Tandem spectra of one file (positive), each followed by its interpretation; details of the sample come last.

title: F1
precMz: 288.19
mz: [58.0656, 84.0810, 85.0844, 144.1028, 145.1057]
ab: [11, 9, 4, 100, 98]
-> Low-mass fragments fit 84.0810 C5H10N+, 58.0656 C3H8N+. Eluted at 9.5 min.

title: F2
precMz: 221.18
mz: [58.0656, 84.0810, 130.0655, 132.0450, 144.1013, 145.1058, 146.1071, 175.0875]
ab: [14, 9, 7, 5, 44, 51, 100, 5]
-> Low-mass fragments fit 58.0656 C3H8N+. Eluted at 9.6 min.

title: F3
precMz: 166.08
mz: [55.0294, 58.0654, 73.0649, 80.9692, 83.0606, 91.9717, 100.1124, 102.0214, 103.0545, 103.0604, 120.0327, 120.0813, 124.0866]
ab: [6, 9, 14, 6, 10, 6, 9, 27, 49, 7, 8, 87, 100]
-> No annotation. Eluted at 9.5 min.

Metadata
Species: Homo sapiens
MS platform: Q Exactive
Study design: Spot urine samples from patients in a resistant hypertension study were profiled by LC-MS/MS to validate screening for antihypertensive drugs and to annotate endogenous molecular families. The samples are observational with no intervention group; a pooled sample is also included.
This injection: smoking: NonSmoker; method: pHILIC, Q Exactive, positive mode MS/MS; clinical group: resistant hypertension patients; extract: chloroform/methanol/water (1:3:1); material: urine
Dataset: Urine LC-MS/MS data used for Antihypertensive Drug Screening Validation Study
